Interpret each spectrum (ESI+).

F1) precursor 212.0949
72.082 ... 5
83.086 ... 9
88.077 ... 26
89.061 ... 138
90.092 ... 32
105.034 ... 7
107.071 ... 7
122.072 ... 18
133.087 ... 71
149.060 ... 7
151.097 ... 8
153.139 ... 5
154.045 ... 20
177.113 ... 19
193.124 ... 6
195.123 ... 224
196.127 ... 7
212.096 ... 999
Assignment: Fragments with one fitting formula: 133.087 C6H13O3+, 90.092 C4H12NO+, 89.061 C4H9O2+, 88.077 C4H10NO+. Often a marker: 133.087 (polyethylene glycol unit), 89.061 (polyethylene glycol unit); isomers are possible. No confident formula. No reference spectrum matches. Observed at 1.7 min.

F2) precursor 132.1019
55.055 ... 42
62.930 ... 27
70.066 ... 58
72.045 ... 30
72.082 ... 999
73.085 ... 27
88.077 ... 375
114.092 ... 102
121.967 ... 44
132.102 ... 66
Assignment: Fragments with one fitting formula: 114.092 C6H12NO+, 88.077 C4H10NO+, 70.066 C4H8N+. No confident formula. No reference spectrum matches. Observed at 2.1 min.

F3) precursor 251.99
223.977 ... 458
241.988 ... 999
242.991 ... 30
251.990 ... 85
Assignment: Likely inorganic or metal-containing ion. (p = 0.80). Observed at 1.9 min.

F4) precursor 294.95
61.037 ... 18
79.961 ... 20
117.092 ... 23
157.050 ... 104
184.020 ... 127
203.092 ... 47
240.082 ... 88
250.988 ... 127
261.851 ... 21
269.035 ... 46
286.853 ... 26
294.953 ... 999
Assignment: No confident formula. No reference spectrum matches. Observed at 1.8 min.

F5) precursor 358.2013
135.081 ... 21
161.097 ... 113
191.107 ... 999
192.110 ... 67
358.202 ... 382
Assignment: No confident formula. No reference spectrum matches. Observed at 2.3 min.

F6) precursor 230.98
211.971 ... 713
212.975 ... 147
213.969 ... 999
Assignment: Likely inorganic or metal-containing ion. (p = 0.80). Observed at 2.2 min.

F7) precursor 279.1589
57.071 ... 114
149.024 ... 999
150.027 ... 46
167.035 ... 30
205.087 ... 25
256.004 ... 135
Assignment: No confident formula. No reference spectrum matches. Observed at 2.1 min.

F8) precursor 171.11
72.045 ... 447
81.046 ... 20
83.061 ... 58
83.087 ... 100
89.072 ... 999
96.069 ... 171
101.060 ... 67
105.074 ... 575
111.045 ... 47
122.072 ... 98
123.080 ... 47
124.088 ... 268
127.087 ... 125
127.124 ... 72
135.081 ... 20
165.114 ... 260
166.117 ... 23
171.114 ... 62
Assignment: Fragments with one fitting formula: 127.087 C6H11N2O+, 89.072 C3H9N2O+. No confident formula. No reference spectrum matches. Observed at 2.1 min.

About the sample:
MS platform: Q Exactive
Preparation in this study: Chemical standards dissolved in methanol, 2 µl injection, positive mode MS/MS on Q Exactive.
Extract: methanol
Run type: standard
Material: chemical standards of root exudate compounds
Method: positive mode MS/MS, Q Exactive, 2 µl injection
Dataset: Library of exudate compounds
